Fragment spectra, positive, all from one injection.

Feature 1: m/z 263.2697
# ≤ 15 %
104.9924 / 123.0807 / 146.1544 / 203.1071 / 217.1595 / 245.1183 / 245.1540
# > 15 %
132.1387 [C7H18NO+]
Result: Tentative composition C14H35N2O2+. RT 15.0 min.

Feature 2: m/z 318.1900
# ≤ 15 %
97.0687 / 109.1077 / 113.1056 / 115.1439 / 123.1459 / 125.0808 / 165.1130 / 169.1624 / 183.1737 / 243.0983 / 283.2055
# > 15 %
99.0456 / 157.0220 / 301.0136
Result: The ion is C15H28NO6+. This scan alone may not settle the call. Much of the strong signal is not assigned to this ion. RT 16.0 min.

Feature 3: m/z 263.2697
# ≤ 15 %
104.9924 / 123.0807 / 137.0969 / 203.1074 / 217.1225 / 245.1175 / 245.1538
# > 15 %
132.1387 [C7H18NO+]
Result: Tentative composition C14H35N2O2+. RT 14.4 min.

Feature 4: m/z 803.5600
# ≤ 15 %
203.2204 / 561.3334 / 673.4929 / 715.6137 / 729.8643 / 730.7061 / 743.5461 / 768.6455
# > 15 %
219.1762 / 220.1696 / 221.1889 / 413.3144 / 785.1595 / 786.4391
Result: Tentative composition C48H73N4O6+. The selected precursor is its M+2 isotope peak. RT 14.6 min.

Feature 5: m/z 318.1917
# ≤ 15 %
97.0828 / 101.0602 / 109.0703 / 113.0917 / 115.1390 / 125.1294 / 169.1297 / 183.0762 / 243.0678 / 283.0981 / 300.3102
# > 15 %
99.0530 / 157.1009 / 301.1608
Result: The ion is C15H28NO6+. This scan alone may not settle the call. RT 15.5 min.

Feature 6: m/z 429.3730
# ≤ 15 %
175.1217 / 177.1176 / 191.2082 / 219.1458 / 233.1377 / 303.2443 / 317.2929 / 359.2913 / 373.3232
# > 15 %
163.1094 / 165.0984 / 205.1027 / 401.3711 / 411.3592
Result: Tentative composition C29H49O2+. Much of the strong signal is not assigned to this ion. RT 16.1 min.

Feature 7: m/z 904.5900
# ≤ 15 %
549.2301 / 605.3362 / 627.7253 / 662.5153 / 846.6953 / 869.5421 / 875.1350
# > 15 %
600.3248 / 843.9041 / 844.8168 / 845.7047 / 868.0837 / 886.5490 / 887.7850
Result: Tentative composition C47H87NO13P+. This scan alone may not settle the call. RT 17.0 min.

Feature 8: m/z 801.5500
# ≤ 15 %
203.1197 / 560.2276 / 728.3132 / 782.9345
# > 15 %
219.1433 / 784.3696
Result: Tentative composition C48H73N4O6+. This scan alone may not settle the call. RT 14.6 min.

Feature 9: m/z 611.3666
# ≤ 15 %
443.1783 [C28H28O3P+]
# > 15 %
499.2411 [C32H36O3P+] / 555.3042 [C36H44O3P+]
Result: Tentative composition C40H52O3P+. Class: Benzene and substituted derivatives. RT 16.5 min.
Ranked candidates for C40H51O3P [M+H]+: CC(C)(C)c1ccc(OP(Oc2ccc(-c3ccccc3)cc2)Oc2ccc(C(C)(C)C)cc2C(C)(C)C)c(C(C)(C)C)c1 (in silico), p=0.10 | something else, p=0.90

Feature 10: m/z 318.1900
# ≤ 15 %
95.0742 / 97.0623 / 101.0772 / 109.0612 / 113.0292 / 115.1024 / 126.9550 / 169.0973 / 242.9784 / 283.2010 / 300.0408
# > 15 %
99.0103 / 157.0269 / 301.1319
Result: The ion is C15H28NO6+. This scan alone may not settle the call. Much of the strong signal is not assigned to this ion. RT 16.4 min.

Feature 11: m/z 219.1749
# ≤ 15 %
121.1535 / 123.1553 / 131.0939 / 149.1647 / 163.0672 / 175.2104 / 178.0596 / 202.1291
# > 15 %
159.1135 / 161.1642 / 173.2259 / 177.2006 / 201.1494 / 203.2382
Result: Tentative composition C15H23O+. This scan alone may not settle the call. Much of the strong signal is not assigned to this ion. RT 14.5 min.

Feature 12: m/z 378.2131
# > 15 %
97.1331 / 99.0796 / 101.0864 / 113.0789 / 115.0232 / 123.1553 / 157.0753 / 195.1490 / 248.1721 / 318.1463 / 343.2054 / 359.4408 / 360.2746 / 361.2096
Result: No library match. No confident formula. RT 14.9 min.

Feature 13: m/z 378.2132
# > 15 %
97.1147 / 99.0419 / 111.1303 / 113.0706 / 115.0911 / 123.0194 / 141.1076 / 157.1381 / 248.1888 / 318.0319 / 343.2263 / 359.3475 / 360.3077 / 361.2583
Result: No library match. No confident formula. By mass alone: 123.0194 C5H3N2O2+, 113.0706 C5H9N2O+. RT 16.2 min.

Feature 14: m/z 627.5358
# ≤ 15 %
93.0699 [C7H9+] / 97.1012 [C7H13+] / 123.1171 [C9H15+] / 131.0860 [C10H11+] / 395.3165 [C24H43O4+]
# > 15 %
91.0542 [C7H7+] / 95.0855 [C7H11+] / 105.0700 [C8H9+] / 109.1013 [C8H13+] / 119.0858 [C9H11+] / 133.1015 [C10H13+] / 203.1800 [C15H23+] / 341.3062 [C21H41O3+] / 627.5364 [C41H71O4+ (precursor)]
Result: Tentative composition C41H71O4+. RT 17.1 min.

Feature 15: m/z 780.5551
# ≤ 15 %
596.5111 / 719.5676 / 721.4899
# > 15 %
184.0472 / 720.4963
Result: The ion is C44H79NO8P+. This scan alone may not settle the call. Much of the strong signal is not assigned to this ion. RT 17.3 min.

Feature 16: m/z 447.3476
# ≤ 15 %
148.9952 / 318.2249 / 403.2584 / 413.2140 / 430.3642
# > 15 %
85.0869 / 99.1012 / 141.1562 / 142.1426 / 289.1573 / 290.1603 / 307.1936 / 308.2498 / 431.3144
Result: Tentative composition C28H47O4+. Much of the strong signal is not assigned to this ion. RT 16.2 min.

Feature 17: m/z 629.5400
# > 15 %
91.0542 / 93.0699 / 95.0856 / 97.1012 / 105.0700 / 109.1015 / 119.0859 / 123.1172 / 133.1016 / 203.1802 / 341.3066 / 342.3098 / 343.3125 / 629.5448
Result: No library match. No confident formula. By mass alone: 133.1016 C10H13+, 123.1172 C9H15+, 119.0859 C9H11+, 109.1015 C8H13+, 105.0700 C8H9+, 97.1012 C7H13+, 95.0856 C7H11+, 93.0699 C7H9+, 91.0542 C7H7+. Possible markers: 91.0542 (benzyl or tropylium). RT 17.1 min.

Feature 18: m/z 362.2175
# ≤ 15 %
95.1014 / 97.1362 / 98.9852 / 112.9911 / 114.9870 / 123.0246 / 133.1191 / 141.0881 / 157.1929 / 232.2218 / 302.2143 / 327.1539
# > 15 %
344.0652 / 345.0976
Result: The ion is C17H32NO7+. This scan alone may not settle the call. RT 15.7 min.

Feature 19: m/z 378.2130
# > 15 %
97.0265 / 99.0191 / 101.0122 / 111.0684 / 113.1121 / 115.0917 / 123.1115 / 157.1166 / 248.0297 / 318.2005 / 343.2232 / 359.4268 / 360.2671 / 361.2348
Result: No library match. No confident formula. By mass alone: 99.0191 C3H3N2O2+. RT 14.5 min.

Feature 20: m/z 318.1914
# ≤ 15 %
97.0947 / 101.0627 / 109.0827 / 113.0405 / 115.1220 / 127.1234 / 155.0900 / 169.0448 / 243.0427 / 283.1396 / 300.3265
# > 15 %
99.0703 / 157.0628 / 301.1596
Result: Tentative composition C15H28NO6+. This scan alone may not settle the call. Much of the strong signal is not assigned to this ion. RT 14.4 min.

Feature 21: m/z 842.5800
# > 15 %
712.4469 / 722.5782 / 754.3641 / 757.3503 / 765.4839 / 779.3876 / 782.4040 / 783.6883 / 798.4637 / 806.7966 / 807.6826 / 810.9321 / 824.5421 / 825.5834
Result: Tentative composition C50H76N5O6+. Another ion of the same compound would help confirm this. RT 14.6 min.

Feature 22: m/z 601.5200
# ≤ 15 %
93.0699 [C7H9+] / 97.1013 [C7H13+] / 107.0857 [C8H11+] / 137.1329 [C10H17+] / 149.1330 [C11H17+] / 163.1486 [C12H19+] / 263.2376 [C18H31O+]
# > 15 %
95.0856 [C7H11+] / 109.1014 [C8H13+] / 121.1015 [C9H13+] / 123.1171 [C9H15+] / 135.1172 [C10H15+] / 265.2534 [C18H33O+] / 601.5215 [C39H69O4+ (precursor)]
Result: Likely formula C39H70O5 ([M+H-H2O]+, ion C39H69O4+). RT 15.5 min.

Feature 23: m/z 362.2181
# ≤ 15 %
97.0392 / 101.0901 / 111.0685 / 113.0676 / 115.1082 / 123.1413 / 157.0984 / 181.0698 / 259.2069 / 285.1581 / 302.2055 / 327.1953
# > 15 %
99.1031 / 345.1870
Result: The ion is C17H32NO7+. This scan alone may not settle the call. RT 16.2 min.

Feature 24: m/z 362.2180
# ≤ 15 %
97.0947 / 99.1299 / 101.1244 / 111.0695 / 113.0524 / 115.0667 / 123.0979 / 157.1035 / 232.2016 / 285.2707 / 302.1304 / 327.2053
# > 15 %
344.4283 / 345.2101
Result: The ion is C17H32NO7+. This scan alone may not settle the call. RT 15.2 min.

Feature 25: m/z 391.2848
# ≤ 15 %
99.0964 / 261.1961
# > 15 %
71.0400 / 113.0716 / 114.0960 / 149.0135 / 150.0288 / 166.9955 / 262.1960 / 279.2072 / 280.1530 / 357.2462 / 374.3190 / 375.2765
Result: Tentative composition C24H39O4+. This scan alone may not settle the call. Much of the strong signal is not assigned to this ion. RT 15.7 min.

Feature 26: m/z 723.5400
# ≤ 15 %
146.9824 [C2H5NaO4P+] / 518.4955
# > 15 %
540.4774 / 541.4800 / 664.4702 [C36H68NNaO6P+] / 665.4733 / 723.5444 [C39H77N2NaO6P+ (precursor)]
Result: Tentatively the lipid SM 34:2;O2 (C39H77N2O6P, [M+Na]+). RT 16.3 min.

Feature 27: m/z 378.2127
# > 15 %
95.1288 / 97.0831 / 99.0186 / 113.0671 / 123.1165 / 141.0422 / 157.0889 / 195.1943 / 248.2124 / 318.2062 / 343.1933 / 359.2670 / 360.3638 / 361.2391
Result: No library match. No confident formula. By mass alone: 123.1165 C9H15+, 99.0186 C3H3N2O2+. RT 16.9 min.

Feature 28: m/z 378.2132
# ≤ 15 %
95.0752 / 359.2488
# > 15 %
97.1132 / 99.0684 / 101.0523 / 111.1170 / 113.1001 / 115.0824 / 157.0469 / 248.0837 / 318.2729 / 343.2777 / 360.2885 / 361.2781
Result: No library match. No confident formula. By mass alone: 111.1170 C8H15+. RT 15.6 min.

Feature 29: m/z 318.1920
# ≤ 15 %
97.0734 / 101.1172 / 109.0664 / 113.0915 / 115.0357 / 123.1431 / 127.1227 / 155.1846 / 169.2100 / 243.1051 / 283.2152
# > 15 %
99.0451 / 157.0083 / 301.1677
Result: The ion is C15H28NO6+. This scan alone may not settle the call. RT 15.0 min.

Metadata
Sample origin: Homo sapiens
Mass spectrometer: LTQ Velos ETD
Preparation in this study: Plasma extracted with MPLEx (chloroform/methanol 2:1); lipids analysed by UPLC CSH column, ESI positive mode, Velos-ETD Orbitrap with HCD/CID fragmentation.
Material: blood plasma
Method: LC-MS/MS lipidomics, positive mode
Dataset: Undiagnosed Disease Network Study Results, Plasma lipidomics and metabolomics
